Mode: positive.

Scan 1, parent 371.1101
{"masses": [74.0967, 89.0598, 99.0440, 109.0648, 127.0755, 149.0603, 233.0785, 234.0812, 291.1949, 371.1104], "heights": [6, 6, 9, 4, 5, 5, 26, 4, 4, 100], "ann": ["", "C4H9O2+", "C5H7O2+", "C7H9O+", "C7H11O2+", "C9H9O2+", "C11H14NaO4+", "", "", "C18H20NaO7+ precursor"]}
-> Ion C18H20NaO7+, likely [M+Na]+ of C18H20O7; structure open. It comes off at 2.6 min.

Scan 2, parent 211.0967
{"masses": [105.0336, 106.0369, 149.0598, 150.0632], "heights": [57, 5, 100, 11], "ann": ["C7H5O+", "", "C9H9O2+ (C2H6O2 lost)", ""]}
-> Tentatively 2-(2-Hydroxyethoxy)ethyl benzoate, O=C(OCCOCCO)c1ccccc1 or a related isomer (C11H14O4, [M+H]+). Likely class: Benzene and substituted derivatives. It comes off at 2.6 min.
Ranked candidates for C11H14O4 [M+H]+: 2-(2-Hydroxyethoxy)ethyl benzoate, O=C(OCCOCCO)c1ccccc1 (0.44) | other (0.56)

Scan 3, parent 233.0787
{"masses": [59.0496, 95.0857, 105.0700, 123.0806, 151.0755, 152.0787, 197.1174, 198.1213, 215.1285, 233.0786], "heights": [2, 6, 6, 10, 21, 2, 6, 2, 3, 100], "ann": ["C3H7O+", "C7H11+", "C8H9+", "C8H11O+", "C9H11O2+ (C2H3NaO2 lost)", "", "", "", "", "C11H14NaO4+ precursor"]}
-> Ion C11H14NaO4+, likely [M+Na]+ of C11H14O4; structure open. It comes off at 2.6 min.
Ranked candidates for C11H14O4 [M+Na]+: COc1ccc(CCC(=O)O)cc1OC (0.15) | other (0.85)

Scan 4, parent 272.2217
{"masses": [98.9754, 99.0443, 107.0492, 127.0754, 145.1012, 158.9967, 177.0071, 215.1431, 237.1482, 251.0936], "heights": [28, 15, 100, 89, 15, 44, 23, 21, 15, 24], "ann": ["", "C5H7O2+", "C7H7O+", "C7H11O2+", "C11H13+", "", "", "", "", ""]}
-> Ion C15H30NO3+, likely [M+NH4]+ of C15H26O3; structure open. It comes off at 2.6 min.

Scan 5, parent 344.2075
{"masses": [59.0496, 99.0441, 105.0336, 121.0284, 145.0648, 163.0756, 181.0496, 221.1176, 239.1277, 291.1951], "heights": [79, 26, 23, 31, 19, 46, 26, 100, 39, 19], "ann": ["C3H7O+", "C5H7O2+", "C7H5O+", "C7H5O2+", "C10H9O+", "C10H11O2+", "C9H9O4+", "", "C13H19O4+", ""]}
-> Ion C17H30NO6+, likely [M+NH4]+ of C17H26O6; structure open. This scan alone may not settle the call. It comes off at 2.6 min.

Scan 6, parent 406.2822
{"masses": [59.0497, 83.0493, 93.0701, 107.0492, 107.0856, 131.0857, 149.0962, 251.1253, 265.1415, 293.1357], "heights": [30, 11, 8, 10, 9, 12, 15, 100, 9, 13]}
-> Ion formula probably C20H40NO7+. This scan alone may not settle the call. Some main peaks are unassigned, so the spectrum may be mixed. It comes off at 2.6 min.

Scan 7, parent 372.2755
{"masses": [89.0598, 99.0441, 125.0961, 135.0804, 143.1069, 147.1167, 149.0598, 273.1846, 277.1216, 291.1952], "heights": [44, 67, 49, 49, 40, 55, 45, 95, 38, 100], "ann": ["", "C5H7O2+", "C8H13O+", "C9H11O+", "C8H15O2+", "C11H15+", "C9H9O2+", "C18H25O2+ (C2H13NO3 lost)", "", "C18H27O3+ (C2H11NO2 lost)"]}
-> Ion formula probably C20H38NO5+. It comes off at 2.6 min.

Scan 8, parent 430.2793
{"masses": [99.0442, 107.0491, 107.0856, 109.0648, 123.0804, 125.0961, 127.0755, 165.0912, 183.1015, 367.2117], "heights": [100, 51, 42, 59, 41, 41, 41, 60, 47, 32], "ann": ["C5H7O2+", "C7H7O+", "C8H11+", "C7H9O+", "C8H11O+", "C8H13O+", "C7H11O2+", "C10H13O2+", "C10H15O3+", "C20H31O6+ (C2H9NO lost)"]}
-> Ion C22H40NO7+, likely [M+NH4]+ of C22H36O7; structure open. This scan alone may not settle the call. It comes off at 2.7 min.

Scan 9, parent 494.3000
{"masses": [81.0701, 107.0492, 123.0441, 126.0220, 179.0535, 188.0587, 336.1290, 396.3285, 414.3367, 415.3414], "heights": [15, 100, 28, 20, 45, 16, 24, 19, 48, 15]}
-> Low-mass fragments fit 81.0701 C6H9+. Formula: undetermined. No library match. It comes off at 2.7 min.

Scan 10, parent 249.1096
{"masses": [59.0496, 81.0701, 87.0440, 107.0493, 111.0417, 161.0941, 249.1097], "heights": [1, 1, 1, 2, 1, 3, 100], "ann": ["C3H7O+", "C6H9+", "C4H7O2+", "C7H7O+", "C4H8NaO2+", "C9H14NaO+ (C3H4O3 lost)", "C12H18NaO4+ precursor"]}
-> Ion formula probably C12H18NaO4+. It comes off at 2.7 min.
Ranked candidates for C12H18O4 [M+Na]+: methyl 2-(4-ethoxy-1-methyl-2-oxocyclohex-3-en-1-yl)acetate, CCOC1=CC(=O)C(C)(CC(=O)OC)CC1 (0.04) | bis(prop-1-en-2-yl) hexanedioate, C=C(C)OC(=O)CCCCC(=O)OC(=C)C (0.03) | CCC(C)C1=CC(=O)C(OC)=C(OC)C1O (in silico) (0.03) | other (0.90)

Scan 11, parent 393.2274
{"masses": [59.0496, 81.0700, 95.0857, 99.0440, 109.0648, 125.0963, 149.0235, 150.0269, 375.2165, 393.2260], "heights": [6, 6, 6, 6, 6, 8, 20, 12, 10, 100], "ann": ["C3H7O+", "C6H9+", "C7H11+", "C5H7O2+", "C7H9O+", "C8H13O+", "C8H5O3+", "", "C22H31O5+ (H2O lost)", "C22H33O6+ precursor"]}
-> Ion C22H33O6+, likely [M+H]+ of C22H32O6; structure open. It comes off at 2.7 min.

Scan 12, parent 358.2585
{"masses": [95.0856, 99.0439, 125.0596, 125.0961, 127.1118, 209.1173, 210.1209, 277.1788, 295.1898, 296.1929], "heights": [11, 12, 12, 12, 11, 100, 14, 16, 94, 15], "ann": ["C7H11+", "C5H7O2+", "C7H9O2+", "C8H13O+", "C8H15O+", "", "", "C17H25O3+ (C2H11NO2 lost)", "C17H27O4+ (C2H9NO lost)", ""]}
-> Ion C19H36NO5+, likely [M+NH4]+ of C19H32O5; structure open. This scan alone may not settle the call. It comes off at 2.7 min.

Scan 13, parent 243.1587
{"masses": [71.0495, 93.0699, 99.0441, 107.0855, 109.0648, 133.1012, 139.1118, 173.1326, 191.1431, 209.1537], "heights": [54, 30, 100, 36, 34, 79, 48, 55, 42, 42], "ann": ["C4H7O+", "C7H9+", "C5H7O2+", "C8H11+", "C7H9O+", "C10H13+", "C9H15O+", "", "", ""]}
-> Ion C13H23O4+, likely [M+H]+ of C13H22O4; structure open. It comes off at 2.7 min.

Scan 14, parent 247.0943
{"masses": [81.0703, 95.0854, 109.1013, 124.0871, 125.0903, 247.0941], "heights": [4, 2, 3, 46, 2, 100], "ann": ["C6H9+", "C7H11+", "C8H13+", "", "", "C12H16NaO4+ precursor"]}
-> Ion formula probably C12H16NaO4+. It comes off at 2.7 min.

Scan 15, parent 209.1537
{"masses": [71.0495, 84.9599, 93.0699, 123.1169, 125.9862, 133.1012, 139.1118, 143.9969, 151.1118, 209.1538], "heights": [46, 100, 18, 22, 23, 26, 53, 38, 23, 43], "ann": ["C4H7O+", "", "C7H9+", "C9H15+ (C4H6O2 lost)", "", "C10H13+ (C3H8O2 lost)", "C9H15O+ (C4H6O lost)", "", "C10H15O+ (C3H6O lost)", "C13H21O2+ precursor"]}
-> Ion C13H21O2+, likely [M+H]+ of C13H20O2; structure open. It comes off at 2.7 min.

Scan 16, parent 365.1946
{"masses": [81.0702, 99.0440, 105.0336, 121.0285, 149.0599, 165.0548, 259.1327, 260.1362, 277.1433, 365.1933], "heights": [6, 7, 27, 32, 50, 27, 74, 16, 9, 100], "ann": ["C6H9+", "C5H7O2+", "C7H5O+", "C7H5O2+", "C9H9O2+", "C9H9O3+", "C16H19O3+", "", "C16H21O4+ (C4H8O2 lost)", "C20H29O6+ precursor"]}
-> Ion formula probably C20H29O6+. This scan alone may not settle the call. It comes off at 2.8 min.

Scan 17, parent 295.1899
{"masses": [71.0495, 95.0856, 121.1012, 125.0598, 127.1118, 163.1118, 191.1067, 209.1174, 210.1208, 295.1892], "heights": [11, 14, 14, 26, 21, 15, 15, 100, 14, 13], "ann": ["C4H7O+", "C7H11+", "C9H13+", "C7H9O2+", "C8H15O+", "C11H15O+", "C12H15O2+", "C12H17O3+ (C5H10O lost)", "", "C17H27O4+ precursor"]}
-> Ion C17H27O4+, likely [M+H]+ of C17H26O4; structure open. It comes off at 2.8 min.

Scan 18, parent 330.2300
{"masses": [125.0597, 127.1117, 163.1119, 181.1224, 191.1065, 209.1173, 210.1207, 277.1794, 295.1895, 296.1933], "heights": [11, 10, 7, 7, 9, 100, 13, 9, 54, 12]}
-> Ion C17H32NO5+, likely [M+NH4]+ of C17H28O5; structure open. Some main peaks are unassigned, so the spectrum may be mixed. It comes off at 2.8 min.

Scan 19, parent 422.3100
{"masses": [67.0546, 81.0700, 93.0699, 109.1012, 149.1325, 159.1169, 177.1274, 229.1435, 269.1744, 351.2530], "heights": [26, 31, 24, 20, 31, 24, 26, 52, 100, 21], "ann": ["C5H7+", "C6H9+", "C7H9+", "C8H13+", "C11H17+", "C12H15+", "C12H17O+", "C12H21O4+", "", "C21H35O4+ (H9NO3 lost)"]}
-> The ion is C21H44NO7+. Likely class: Fatty Acyls. It comes off at 2.8 min.

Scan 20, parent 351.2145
{"masses": [71.0859, 81.0701, 93.0699, 95.0855, 99.0805, 107.0856, 111.0804, 277.2159, 291.1200, 351.2147], "heights": [12, 15, 14, 13, 14, 12, 13, 18, 12, 100], "ann": ["C5H11+", "C6H9+", "C7H9+", "C7H11+", "C6H11O+", "C8H11+", "C7H11O+", "C18H29O2+ (C2H2O3 lost)", "", "C20H31O5+ precursor"]}
-> Ion formula probably C20H31O5+. This scan alone may not settle the call. It comes off at 2.8 min.

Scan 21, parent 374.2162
{"masses": [55.0548, 83.0857, 97.1012, 99.0441, 107.0857, 111.0805, 125.0962, 169.1224, 293.2096, 311.2207], "heights": [43, 98, 60, 41, 44, 45, 100, 49, 58, 54], "ann": ["C4H7+", "C6H11+", "C7H13+", "C5H7O2+", "C8H11+", "C7H11O+", "C8H13O+", "C10H17O2+", "", ""]}
-> Ion formula probably C18H32NO7+. It comes off at 2.8 min.

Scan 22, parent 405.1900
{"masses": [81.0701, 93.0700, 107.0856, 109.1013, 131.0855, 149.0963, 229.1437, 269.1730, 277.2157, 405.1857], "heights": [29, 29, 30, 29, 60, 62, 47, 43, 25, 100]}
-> Low-mass fragments fit 131.0855 C10H11+, 109.1013 C8H13+, 107.0856 C8H11+, 93.0700 C7H9+, 81.0701 C6H9+. Formula candidates: C22H29O7+ (score 0.40, explains 91%). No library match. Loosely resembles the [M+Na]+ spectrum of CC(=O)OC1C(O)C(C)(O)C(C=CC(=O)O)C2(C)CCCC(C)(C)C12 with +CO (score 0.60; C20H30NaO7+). It comes off at 2.8 min.

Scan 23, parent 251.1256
{"masses": [81.0700, 93.0701, 95.0857, 99.0441, 104.1071, 107.0859, 123.0806, 233.1522, 234.1852, 251.1255], "heights": [13, 12, 13, 13, 16, 10, 12, 14, 13, 100], "ann": ["C6H9+", "C7H9+", "C7H11+", "C5H7O2+", "", "C8H11+", "C8H11O+", "", "", "C12H20NaO4+ precursor"]}
-> Ion C12H20NaO4+, likely [M+Na]+ of C12H20O4; structure open. This scan alone may not settle the call. It comes off at 2.8 min.

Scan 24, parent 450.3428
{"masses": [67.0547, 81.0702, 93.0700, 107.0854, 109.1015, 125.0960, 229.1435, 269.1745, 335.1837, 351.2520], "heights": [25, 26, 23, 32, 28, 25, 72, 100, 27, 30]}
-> Low-mass fragments fit 109.1015 C8H13+, 107.0854 C8H11+, 93.0700 C7H9+, 81.0702 C6H9+, 67.0547 C5H7+. Formula candidates: C23H48NO7+ (score 0.26, explains 81%). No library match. It comes off at 2.8 min.

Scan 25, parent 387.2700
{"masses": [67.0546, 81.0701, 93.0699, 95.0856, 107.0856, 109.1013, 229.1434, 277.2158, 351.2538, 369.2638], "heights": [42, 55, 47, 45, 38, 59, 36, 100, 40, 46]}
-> Low-mass fragments fit 109.1013 C8H13+, 107.0856 C8H11+, 95.0856 C7H11+, 93.0699 C7H9+, 81.0701 C6H9+, 67.0546 C5H7+. Formula: undetermined. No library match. It comes off at 2.8 min.

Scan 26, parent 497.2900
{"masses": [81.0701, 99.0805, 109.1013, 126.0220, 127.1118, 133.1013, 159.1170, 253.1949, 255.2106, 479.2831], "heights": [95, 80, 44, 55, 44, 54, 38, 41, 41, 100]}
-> Formula candidates: C30H41O6+ (score 0.67, explains 86%). Under C30H41O6+: peaks explained: 479.2831 C30H39O5+, 255.2106 C19H27+, 253.1949 C19H25+, 159.1170 C12H15+, 133.1013 C10H13+, 127.1118 C8H15O+, 109.1013 C8H13+, 99.0805 C6H11O+, 81.0701 C6H9+. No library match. It comes off at 2.8 min.

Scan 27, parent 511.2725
{"masses": [95.0856, 131.0856, 133.1012, 145.1012, 157.1013, 159.1169, 211.1481, 253.1949, 351.1625, 395.2946], "heights": [40, 43, 86, 48, 86, 50, 43, 89, 64, 100], "ann": ["C7H11+", "C10H11+", "C10H13+", "C11H13+", "C12H13+", "C12H15+", "C16H19+", "C19H25+", "C19H27O4S+", ""]}
-> Ion C27H43O7S+, likely [M+H]+ of C27H42O7S; structure open. Likely class: Steroids and steroid derivatives. It comes off at 2.8 min.

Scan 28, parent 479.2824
{"masses": [81.0701, 99.0805, 109.1012, 127.1118, 133.1013, 145.1012, 159.1171, 253.1953, 255.2107, 479.2840], "heights": [83, 65, 36, 30, 42, 37, 32, 35, 31, 100], "ann": ["C6H9+", "C6H11O+", "C8H13+", "C8H15O+", "C10H13+", "C11H13+", "C12H15+", "C19H25+", "C19H27+", "C27H43O5S+ precursor"]}
-> Ion formula probably C27H43O5S+. It comes off at 2.8 min.

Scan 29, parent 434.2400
{"masses": [71.0495, 81.0702, 93.0700, 95.0855, 99.0438, 107.0855, 109.0646, 125.0958, 131.0859, 319.1522], "heights": [68, 91, 81, 100, 65, 83, 67, 98, 73, 77], "ann": ["C4H7O+", "C6H9+", "C7H9+", "C7H11+", "C5H7O2+", "C8H11+", "C7H9O+", "C8H13O+", "C10H11+", "C18H23O5+"]}
-> Ion formula probably C20H36NO9+. This scan alone may not settle the call. It comes off at 2.9 min.

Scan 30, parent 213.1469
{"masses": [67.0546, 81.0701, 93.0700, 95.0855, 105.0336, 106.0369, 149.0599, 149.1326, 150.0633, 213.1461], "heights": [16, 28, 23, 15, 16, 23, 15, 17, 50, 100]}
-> Low-mass fragments fit 149.1326 C11H17+, 95.0855 C7H11+, 93.0700 C7H9+, 81.0701 C6H9+, 67.0546 C5H7+. Formula: undetermined. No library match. It comes off at 2.9 min.

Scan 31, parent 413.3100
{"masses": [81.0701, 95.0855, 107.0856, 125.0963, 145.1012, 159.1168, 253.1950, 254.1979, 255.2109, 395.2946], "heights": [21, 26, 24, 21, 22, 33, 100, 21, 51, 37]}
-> Low-mass fragments fit 159.1168 C12H15+, 145.1012 C11H13+, 107.0856 C8H11+, 95.0855 C7H11+, 81.0701 C6H9+. Formula: undetermined. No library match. It comes off at 2.9 min.

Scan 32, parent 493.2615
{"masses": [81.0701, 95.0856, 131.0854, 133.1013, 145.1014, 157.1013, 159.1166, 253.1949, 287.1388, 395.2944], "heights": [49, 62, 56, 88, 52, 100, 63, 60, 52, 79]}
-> Low-mass fragments fit 159.1166 C12H15+, 157.1013 C12H13+, 145.1014 C11H13+, 133.1013 C10H13+, 131.0854 C10H11+, 95.0856 C7H11+, 81.0701 C6H9+. Formula candidates: C27H41O6S+ (score 0.31, explains 95%). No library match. It comes off at 2.9 min.

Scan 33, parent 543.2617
{"masses": [81.0701, 107.0857, 121.1011, 127.0754, 133.1012, 145.1012, 147.1170, 159.1169, 255.2106, 256.2141], "heights": [17, 11, 8, 9, 18, 28, 18, 20, 100, 19], "ann": ["C6H9+", "C8H11+", "C9H13+", "C7H11O2+", "C10H13+", "C11H13+", "C11H15+", "C12H15+", "C19H27+", ""]}
-> Ion formula probably C27H43O9S+. It comes off at 2.9 min.

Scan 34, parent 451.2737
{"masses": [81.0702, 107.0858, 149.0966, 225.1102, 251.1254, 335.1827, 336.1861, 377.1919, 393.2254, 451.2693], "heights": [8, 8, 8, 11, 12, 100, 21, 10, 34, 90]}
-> Ion formula probably C21H40NO9+. What was isolated is the M+1 isotope of that ion. It comes off at 2.9 min.

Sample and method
Sample origin: Homo sapiens
Mass spectrometer: Q Exactive
Study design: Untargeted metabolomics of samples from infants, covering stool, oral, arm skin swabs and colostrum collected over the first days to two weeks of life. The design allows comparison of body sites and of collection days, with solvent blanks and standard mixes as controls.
This injection: material: feces; method: C18 reverse phase, positive ESI, Q Exactive; time: day 5; extract: ethanol-water (9:1)
